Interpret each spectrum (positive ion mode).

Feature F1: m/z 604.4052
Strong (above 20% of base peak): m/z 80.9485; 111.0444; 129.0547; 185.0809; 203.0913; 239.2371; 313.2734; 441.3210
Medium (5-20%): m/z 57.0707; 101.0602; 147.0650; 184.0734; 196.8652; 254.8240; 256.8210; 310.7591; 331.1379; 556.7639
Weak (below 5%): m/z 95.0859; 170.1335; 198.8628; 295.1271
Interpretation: Best ion formula, uncertain: C31H58NO10+. RT 16.4 min.
Peaks: 57.0707 C4H9+ | 95.0859 C7H11+ | 101.0602 C5H9O2+ | 111.0444 C6H7O2+ | 129.0547 C6H9O3+ | 147.0650 C6H11O4+ | 185.0809 C9H13O4+ | 203.0913 C9H15O5+ | 239.2371 C16H31O+ | 441.3210 C25H45O6+

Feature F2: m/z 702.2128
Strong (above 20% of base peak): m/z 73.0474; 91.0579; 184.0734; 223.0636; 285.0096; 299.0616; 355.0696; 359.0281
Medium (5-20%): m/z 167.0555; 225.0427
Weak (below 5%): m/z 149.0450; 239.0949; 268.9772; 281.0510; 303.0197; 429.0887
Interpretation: Reads as siloxane background ion. RT 16.7 min.

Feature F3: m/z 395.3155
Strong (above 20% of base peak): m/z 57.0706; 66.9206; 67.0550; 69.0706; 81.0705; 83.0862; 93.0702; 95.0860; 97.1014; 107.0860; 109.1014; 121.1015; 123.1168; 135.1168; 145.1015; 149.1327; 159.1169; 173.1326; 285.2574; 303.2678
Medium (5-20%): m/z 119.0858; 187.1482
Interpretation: The ion is C24H43O4+. RT 16.5 min.
Peaks: 57.0706 C4H9+ | 67.0550 C5H7+ | 69.0706 C5H9+ | 81.0705 C6H9+ | 83.0862 C6H11+ | 93.0702 C7H9+ | 95.0860 C7H11+ | 97.1014 C7H13+ | 107.0860 C8H11+ | 109.1014 C8H13+ | 119.0858 C9H11+ | 121.1015 C9H13+ | 123.1168 C9H15+ | 135.1168 C10H15+ | 145.1015 C11H13+ | 149.1327 C11H17+ | 159.1169 C12H15+ | 173.1326 C13H17+ | 187.1482 C14H19+

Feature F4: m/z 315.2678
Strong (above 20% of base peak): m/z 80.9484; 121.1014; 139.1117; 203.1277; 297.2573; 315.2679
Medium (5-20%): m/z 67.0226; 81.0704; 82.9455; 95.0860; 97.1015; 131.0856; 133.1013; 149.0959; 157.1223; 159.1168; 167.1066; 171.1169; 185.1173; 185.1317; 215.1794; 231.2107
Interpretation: Best ion formula, uncertain: C22H35O+. RT 16.5 min.

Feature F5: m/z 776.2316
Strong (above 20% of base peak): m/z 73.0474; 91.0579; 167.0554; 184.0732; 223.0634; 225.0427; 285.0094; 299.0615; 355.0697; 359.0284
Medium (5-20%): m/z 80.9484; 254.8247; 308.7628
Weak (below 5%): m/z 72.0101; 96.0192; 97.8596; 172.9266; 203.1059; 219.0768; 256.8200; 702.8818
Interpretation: Reads as siloxane background ion. RT 16.4 min.

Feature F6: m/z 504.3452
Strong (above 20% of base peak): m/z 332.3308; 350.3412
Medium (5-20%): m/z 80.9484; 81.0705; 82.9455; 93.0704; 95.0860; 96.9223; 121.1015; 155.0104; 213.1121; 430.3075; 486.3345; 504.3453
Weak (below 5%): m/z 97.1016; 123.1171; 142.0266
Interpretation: Small ions: 121.1015 C9H13+, 95.0860 C7H11+, 93.0704 C7H9+, 81.0705 C6H9+. No confident formula. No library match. RT 16.6 min.

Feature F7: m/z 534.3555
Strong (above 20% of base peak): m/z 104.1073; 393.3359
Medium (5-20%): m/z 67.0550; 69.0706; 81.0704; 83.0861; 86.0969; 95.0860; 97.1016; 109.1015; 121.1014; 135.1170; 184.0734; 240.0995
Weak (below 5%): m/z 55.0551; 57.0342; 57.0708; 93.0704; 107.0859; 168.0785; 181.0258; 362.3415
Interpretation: The ion is C27H53NO7P+. RT 16.4 min.

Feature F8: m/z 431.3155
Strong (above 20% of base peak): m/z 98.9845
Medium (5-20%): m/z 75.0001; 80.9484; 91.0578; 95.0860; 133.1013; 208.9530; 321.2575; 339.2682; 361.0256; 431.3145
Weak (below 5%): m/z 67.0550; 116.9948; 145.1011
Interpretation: Best ion formula, uncertain: C27H43O4+. Much of the strong signal is not assigned to this ion. RT 16.3 min.

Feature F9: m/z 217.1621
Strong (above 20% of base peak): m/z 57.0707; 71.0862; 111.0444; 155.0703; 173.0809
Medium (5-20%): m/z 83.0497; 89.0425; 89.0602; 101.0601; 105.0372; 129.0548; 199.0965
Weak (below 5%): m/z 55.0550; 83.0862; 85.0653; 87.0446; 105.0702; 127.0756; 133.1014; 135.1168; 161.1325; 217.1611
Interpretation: Small ions: 71.0862 C5H11+. No confident formula. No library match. RT 16.7 min.

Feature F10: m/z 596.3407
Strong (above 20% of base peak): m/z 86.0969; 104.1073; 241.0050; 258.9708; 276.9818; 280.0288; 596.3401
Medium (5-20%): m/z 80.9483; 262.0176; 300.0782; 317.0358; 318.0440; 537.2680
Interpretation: Precursor loses C3H9N to 537.2680. Small ions: 104.1073 C5H14NO+, 86.0969 C5H12N+. Often a marker: 104.1073 (choline), 86.0969 (leucine or isoleucine immonium); isomers are possible. No confident formula. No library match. RT 16.6 min.

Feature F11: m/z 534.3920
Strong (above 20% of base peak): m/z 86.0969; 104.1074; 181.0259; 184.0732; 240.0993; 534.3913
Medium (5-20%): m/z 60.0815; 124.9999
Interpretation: A weak lead: LPC O-20:2, C28H56NO6P, [M+H]+. RT 16.6 min.
Peaks: 60.0815 C3H10N+ | 86.0969 C5H12N+ | 104.1074 C5H14NO+ | 124.9999 C2H6O4P+ | 181.0259 C5H10O5P+ | 184.0732 C5H15NO4P+ | 240.0993 C8H19NO5P+ | 534.3913 C28H57NO6P+ (precursor)

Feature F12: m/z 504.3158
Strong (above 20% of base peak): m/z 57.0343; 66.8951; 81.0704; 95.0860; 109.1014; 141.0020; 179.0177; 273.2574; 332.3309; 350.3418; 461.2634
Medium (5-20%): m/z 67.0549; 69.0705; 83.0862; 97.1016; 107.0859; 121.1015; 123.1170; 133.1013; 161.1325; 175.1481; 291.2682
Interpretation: Small ions: 161.1325 C12H17+, 133.1013 C10H13+, 123.1170 C9H15+, 121.1015 C9H13+, 109.1014 C8H13+, 107.0859 C8H11+, 97.1016 C7H13+, 95.0860 C7H11+, 83.0862 C6H11+, 81.0704 C6H9+, 69.0705 C5H9+, 67.0549 C5H7+. No confident formula. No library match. RT 16.7 min.

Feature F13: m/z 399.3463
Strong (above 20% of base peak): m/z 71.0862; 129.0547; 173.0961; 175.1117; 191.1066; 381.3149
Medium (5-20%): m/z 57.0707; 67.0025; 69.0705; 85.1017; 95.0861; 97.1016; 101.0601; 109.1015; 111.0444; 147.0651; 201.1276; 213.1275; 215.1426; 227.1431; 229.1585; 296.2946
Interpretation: C24H47O4+; most likely C24H46O4 as [M+H]+. No structure assigned. RT 16.3 min.

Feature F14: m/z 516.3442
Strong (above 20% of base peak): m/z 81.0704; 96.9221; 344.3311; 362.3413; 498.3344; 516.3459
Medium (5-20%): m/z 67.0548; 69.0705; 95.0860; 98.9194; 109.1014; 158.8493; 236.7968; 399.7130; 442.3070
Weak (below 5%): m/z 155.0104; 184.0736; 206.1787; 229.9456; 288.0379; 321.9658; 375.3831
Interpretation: A weak lead: PE O-22:2, C27H52NO7P, [M+H-H2O]+. Another ion of the same compound would help confirm this. RT 16.4 min.
Peaks: 67.0548 C5H7+ | 69.0705 C5H9+ | 81.0704 C6H9+ | 95.0860 C7H11+ | 109.1014 C8H13+ | 155.0104 C3H8O5P+ | 184.0736 C5H15NO4P+ | 344.3311 C24H42N+ | 498.3344 C27H49NO5P+ (loss of H2O) | 516.3459 C27H51NO6P+ (precursor)

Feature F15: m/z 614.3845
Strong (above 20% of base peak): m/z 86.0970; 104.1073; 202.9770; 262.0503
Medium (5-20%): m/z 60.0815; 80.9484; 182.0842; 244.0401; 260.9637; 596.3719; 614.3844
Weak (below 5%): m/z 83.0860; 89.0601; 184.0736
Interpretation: Small ions: 104.1073 C5H14NO+, 86.0970 C5H12N+. Often a marker: 104.1073 (choline); isomers are possible. No confident formula. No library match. RT 16.6 min.

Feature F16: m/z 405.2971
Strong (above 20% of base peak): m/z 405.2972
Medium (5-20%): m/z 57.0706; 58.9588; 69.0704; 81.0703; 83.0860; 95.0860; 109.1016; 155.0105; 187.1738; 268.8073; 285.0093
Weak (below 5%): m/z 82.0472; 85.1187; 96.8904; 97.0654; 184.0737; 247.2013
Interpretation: The ion is C23H42NaO4+. Another ion of the same compound would help confirm this. RT 16.8 min.

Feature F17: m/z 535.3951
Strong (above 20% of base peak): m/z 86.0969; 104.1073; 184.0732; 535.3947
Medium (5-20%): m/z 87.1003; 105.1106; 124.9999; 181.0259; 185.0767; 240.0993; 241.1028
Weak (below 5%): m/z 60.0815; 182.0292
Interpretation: A weak lead: LPC O-20:2, C28H56NO6P, [M+H]+. The selected precursor is its M+1 isotope peak. RT 16.6 min.

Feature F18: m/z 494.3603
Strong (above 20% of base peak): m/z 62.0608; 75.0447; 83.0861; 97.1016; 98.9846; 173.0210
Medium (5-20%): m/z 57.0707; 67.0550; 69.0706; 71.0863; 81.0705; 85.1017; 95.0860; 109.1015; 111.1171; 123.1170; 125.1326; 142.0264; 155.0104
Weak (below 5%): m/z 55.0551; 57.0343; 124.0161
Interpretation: A weak lead: LPE O-20:1, C25H52NO6P, [M+H]+. RT 16.7 min.
Peaks: 55.0551 C4H7+ | 57.0343 C3H5O+ | 57.0707 C4H9+ | 62.0608 C2H8NO+ | 67.0550 C5H7+ | 69.0706 C5H9+ | 71.0863 C5H11+ | 75.0447 C3H7O2+ | 81.0705 C6H9+ | 83.0861 C6H11+ | 85.1017 C6H13+ | 95.0860 C7H11+ | 97.1016 C7H13+ | 98.9846 H4O4P+ | 109.1015 C8H13+ | 111.1171 C8H15+ | 123.1170 C9H15+ | 125.1326 C9H17+ | 142.0264 C2H9NO4P+ | 155.0104 C3H8O5P+ | 173.0210 C3H10O6P+

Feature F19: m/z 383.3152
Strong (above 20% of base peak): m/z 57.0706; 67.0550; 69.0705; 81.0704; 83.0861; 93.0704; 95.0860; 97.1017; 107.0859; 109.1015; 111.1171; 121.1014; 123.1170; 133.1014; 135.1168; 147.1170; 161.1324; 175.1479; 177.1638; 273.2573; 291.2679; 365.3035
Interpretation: A weak lead: MG 20:2, C23H42O4, [M+H]+. RT 16.5 min.
Peaks: 57.0706 C4H9+ | 67.0550 C5H7+ | 69.0705 C5H9+ | 81.0704 C6H9+ | 83.0861 C6H11+ | 93.0704 C7H9+ | 95.0860 C7H11+ | 97.1017 C7H13+ | 107.0859 C8H11+ | 109.1015 C8H13+ | 111.1171 C8H15+ | 121.1014 C9H13+ | 123.1170 C9H15+ | 133.1014 C10H13+ | 135.1168 C10H15+ | 147.1170 C11H15+ | 161.1324 C12H17+ | 175.1479 C13H19+ | 177.1638 C13H21+

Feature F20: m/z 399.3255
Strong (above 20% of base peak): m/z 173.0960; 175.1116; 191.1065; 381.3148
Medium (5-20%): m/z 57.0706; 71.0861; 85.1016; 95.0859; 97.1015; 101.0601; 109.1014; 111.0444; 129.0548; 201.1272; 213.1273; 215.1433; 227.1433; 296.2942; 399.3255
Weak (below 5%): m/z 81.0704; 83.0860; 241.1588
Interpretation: C27H43O2+; most likely C27H42O2 as [M+H]+. No structure assigned. Class: Steroids and steroid derivatives. RT 16.3 min.
Peaks: 57.0706 C4H9+ | 71.0861 C5H11+ | 81.0704 C6H9+ | 83.0860 C6H11+ | 85.1016 C6H13+ | 95.0859 C7H11+ | 97.1015 C7H13+ | 101.0601 C5H9O2+ | 109.1014 C8H13+ | 111.0444 C6H7O2+ | 173.0960 C12H13O+ | 175.1116 C12H15O+ | 191.1065 C12H15O2+ | 201.1272 C14H17O+ | 213.1273 C15H17O+ | 215.1433 C15H19O+ | 227.1433 C16H19O+ | 241.1588 C17H21O+ | 399.3255 C27H43O2+ (precursor)
Possible structures for C27H42O2 [M+H]+ (probability): CC(C)CCCC(C)C1CCC2C3=C(CCC21C)C1(C)CCC(O)CC1=CC3=O (44%) | CC1=C(C=CC2=CCCC3(C)C2CCC3C(C)CCCC(C)C)CC(O)CC1=O (6%) | none of these (50%)

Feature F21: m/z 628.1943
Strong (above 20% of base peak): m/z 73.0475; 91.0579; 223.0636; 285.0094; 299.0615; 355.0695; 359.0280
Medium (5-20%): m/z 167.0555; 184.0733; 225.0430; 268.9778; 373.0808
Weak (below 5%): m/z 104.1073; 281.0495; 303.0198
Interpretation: Reads as siloxane background ion. RT 16.4 min.

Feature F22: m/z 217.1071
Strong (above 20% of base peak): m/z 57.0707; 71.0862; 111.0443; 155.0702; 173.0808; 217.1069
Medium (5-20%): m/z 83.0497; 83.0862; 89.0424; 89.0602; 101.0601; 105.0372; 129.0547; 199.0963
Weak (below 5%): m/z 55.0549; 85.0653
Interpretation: [M+H]+ of C10H16O5; a weak lead is Lactone G (AA-DEG), O=C1CCCCC(=O)OCCOCCO1 or something close to it. RT 16.6 min.
Peaks: 57.0707 C4H9+ | 71.0862 C5H11+ | 83.0497 C5H7O+ | 83.0862 C6H11+ | 89.0602 C4H9O2+ | 101.0601 C5H9O2+ | 111.0443 C6H7O2+ | 129.0547 C6H9O3+ (loss of C4H8O2) | 155.0702 C8H11O3+ (loss of C2H6O2) | 173.0808 C8H13O4+ (loss of C2H4O) | 199.0963 C10H15O4+ (loss of H2O) | 217.1069 C10H17O5+ (precursor)
Possible structures for C10H16O5 [M+H]+ (probability): Lactone G (AA-DEG), O=C1CCCCC(=O)OCCOCCO1 (30%) | none of these (70%)

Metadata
Study organism: Bathymodiolus antarcticus|1684310
Mass spectrometer: Q Exactive
Study design: Spatial metabolomics of deep-sea mussel gill tissue hosting intracellular symbiotic bacteria. The UPLC-MS/MS assay profiles gill filament extracts from several Bathymodiolus and related mussel species, alongside blanks.
Preparation in this study: Gill filament tissue extracts analysed by UPLC-MS/MS on a Q Exactive.
Material: gill filament
Title: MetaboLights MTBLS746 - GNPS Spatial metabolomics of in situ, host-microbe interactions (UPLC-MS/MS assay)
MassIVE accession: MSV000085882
